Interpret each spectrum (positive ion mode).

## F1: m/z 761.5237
mz[145.101]=120[C11H13+] mz[159.117]=201[C12H15+] mz[161.133]=137[C12H17+] mz[253.196]=288[C19H25+] mz[309.221]=128[C22H29O+] mz[327.232]=999[C22H31O2+] mz[328.234]=222 mz[345.243]=537[C22H33O3+] mz[355.263]=500[C24H35O2+] mz[373.275]=297[C24H37O3+]
Result: Ion formula probably C44H73O10+. Observed at 3.4 min.
Ranked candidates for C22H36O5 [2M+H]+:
Dinorhyocholic acid, CC(C(=O)O)C1CCC2C3C(O)C(O)C4CC(O)CCC4(C)C3CCC12C, p=30%
Dinoravicholic acid, CC(C(=O)O)C1C(O)CC2C3C(O)CC4CC(O)CCC4(C)C3CCC21C, p=11%
other, p=59%

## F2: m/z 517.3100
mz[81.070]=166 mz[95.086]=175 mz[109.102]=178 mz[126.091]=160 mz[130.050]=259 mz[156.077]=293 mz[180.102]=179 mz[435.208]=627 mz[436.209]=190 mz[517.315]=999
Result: Fragments with one fitting formula: 130.050 C5H8NO3+, 109.102 C8H13+, 95.086 C7H11+, 81.070 C6H9+. Observed at 3.4 min.

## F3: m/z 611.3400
mz[180.102]=256[C10H14NO2+] mz[301.154]=94[C17H21N2O3+] mz[303.170]=999[C17H23N2O3+] mz[304.173]=208 mz[343.166]=106[C19H23N2O4+] mz[344.173]=270[C19H24N2O4+•] mz[345.177]=54 mz[468.249]=210[C26H34N3O5+] mz[469.253]=76 mz[593.335]=115[C33H45N4O6+ (loss of H2O)]
Result: Ion C33H47N4O7+, likely [M+H]+ of C33H46N4O7; structure open. Likely class: Tetrapyrroles and derivatives. Observed at 3.4 min.

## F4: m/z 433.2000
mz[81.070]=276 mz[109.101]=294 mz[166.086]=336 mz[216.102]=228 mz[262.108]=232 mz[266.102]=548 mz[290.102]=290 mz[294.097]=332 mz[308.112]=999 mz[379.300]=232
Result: Fragments with one fitting formula: 109.101 C8H13+, 81.070 C6H9+. Observed at 3.4 min.

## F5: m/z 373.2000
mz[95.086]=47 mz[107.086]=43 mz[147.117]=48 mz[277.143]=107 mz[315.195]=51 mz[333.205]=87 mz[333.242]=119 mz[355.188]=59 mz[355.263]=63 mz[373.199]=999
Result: Fragments with one fitting formula: 147.117 C11H15+, 107.086 C8H11+, 95.086 C7H11+. Observed at 3.4 min.

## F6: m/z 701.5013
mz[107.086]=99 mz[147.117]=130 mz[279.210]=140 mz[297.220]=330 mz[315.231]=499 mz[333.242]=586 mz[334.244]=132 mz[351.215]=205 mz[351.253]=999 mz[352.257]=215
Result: The ion at 351.253 would be the monomer if this is a proton-bound dimer. Fragments with one fitting formula: 147.117 C11H15+, 107.086 C8H11+. Observed at 3.4 min.

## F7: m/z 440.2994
mz[209.133]=328[C16H17+] mz[227.143]=156[C16H19O+] mz[315.210]=227 mz[333.221]=538 mz[351.232]=999[C24H31O2+ (loss of H11NO4)] mz[352.235]=282 mz[369.243]=503[C24H33O3+ (loss of H9NO3)] mz[387.253]=763[C24H35O4+ (loss of 2 H2O + NH3)] mz[388.256]=230 mz[405.264]=386[C24H37O5+ (loss of H2O + NH3)]
Result: Ion C24H42NO6+, likely [M+NH4]+ of C24H38O6; structure open. Likely class: Steroids and steroid derivatives. Observed at 3.4 min.
Ranked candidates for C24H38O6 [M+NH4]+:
CC(CCC(=O)O)C1CCC2C3C(=O)C(O)C4CC(O)CCC4(C)C3CC(O)C12C, p=15%
CC(CCC(=O)O)C1CCC2C3C(O)CC4CC(O)CCC4(C)C3C(=O)C(O)C12C, p=11%
CC(CCC(=O)O)C1CCC2C3C(O)CC4CC(=O)C(O)CC4(C)C3CC(O)C12C, p=5%
other, p=69%

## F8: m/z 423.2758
mz[81.070]=385[C6H9+] mz[93.070]=392[C7H9+] mz[95.086]=588[C7H11+] mz[121.101]=421 mz[351.232]=872[C24H31O2+ (loss of H8O4)] mz[353.248]=999 mz[369.242]=713[C24H33O3+ (loss of 3 H2O)] mz[371.259]=906 mz[387.254]=600[C24H35O4+ (loss of 2 H2O)] mz[389.270]=390
Result: Ion formula probably C24H39O6+. Observed at 3.4 min.
Ranked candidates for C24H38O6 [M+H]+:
CC(CCC(=O)O)C1CCC2C3C(=O)C(O)C4CC(O)CCC4(C)C3CC(O)C12C, p=8%
CC(CCC(=O)O)C1CCC2C3C(O)CC4CC(O)CCC4(C)C3C(=O)C(O)C12C, p=7%
other, p=85%

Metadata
Sample origin: Rattus norvegicus
MS platform: Q Exactive
Study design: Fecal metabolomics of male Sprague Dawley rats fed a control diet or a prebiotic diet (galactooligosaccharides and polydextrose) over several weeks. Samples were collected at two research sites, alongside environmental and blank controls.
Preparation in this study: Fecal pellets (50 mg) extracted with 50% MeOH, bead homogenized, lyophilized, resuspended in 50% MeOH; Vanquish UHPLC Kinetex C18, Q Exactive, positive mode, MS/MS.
Sample metadata: material: feces
Study: ONR RatStudy
